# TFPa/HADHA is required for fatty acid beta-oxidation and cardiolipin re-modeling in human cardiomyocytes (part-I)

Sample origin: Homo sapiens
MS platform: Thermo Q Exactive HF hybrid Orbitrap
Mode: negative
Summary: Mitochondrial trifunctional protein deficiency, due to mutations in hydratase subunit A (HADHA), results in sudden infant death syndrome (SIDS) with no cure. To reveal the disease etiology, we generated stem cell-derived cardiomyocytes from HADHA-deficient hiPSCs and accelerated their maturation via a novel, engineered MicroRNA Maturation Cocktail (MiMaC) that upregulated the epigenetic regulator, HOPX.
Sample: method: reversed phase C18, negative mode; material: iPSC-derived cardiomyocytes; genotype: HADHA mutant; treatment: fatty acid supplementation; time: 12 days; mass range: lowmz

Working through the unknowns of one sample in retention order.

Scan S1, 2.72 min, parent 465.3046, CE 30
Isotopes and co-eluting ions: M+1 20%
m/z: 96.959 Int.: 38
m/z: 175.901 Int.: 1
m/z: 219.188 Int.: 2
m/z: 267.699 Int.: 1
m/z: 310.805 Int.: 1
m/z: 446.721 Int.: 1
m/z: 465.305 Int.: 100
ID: Tentative composition C27H45O4S-.

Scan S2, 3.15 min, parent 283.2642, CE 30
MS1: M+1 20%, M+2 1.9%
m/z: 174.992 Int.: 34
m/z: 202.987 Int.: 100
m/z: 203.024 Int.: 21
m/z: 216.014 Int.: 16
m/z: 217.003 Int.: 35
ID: Tentative composition C18H35O2-. Another ion of the same compound would help confirm this. Some main peaks are unassigned, so the spectrum may be mixed.

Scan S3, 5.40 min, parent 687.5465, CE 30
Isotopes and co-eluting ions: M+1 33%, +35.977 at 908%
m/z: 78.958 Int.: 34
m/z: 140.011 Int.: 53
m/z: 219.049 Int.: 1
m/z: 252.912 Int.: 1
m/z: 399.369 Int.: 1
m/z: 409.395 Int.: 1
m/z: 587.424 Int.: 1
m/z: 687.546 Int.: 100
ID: Composition C38H76N2O6P-; not identified further.
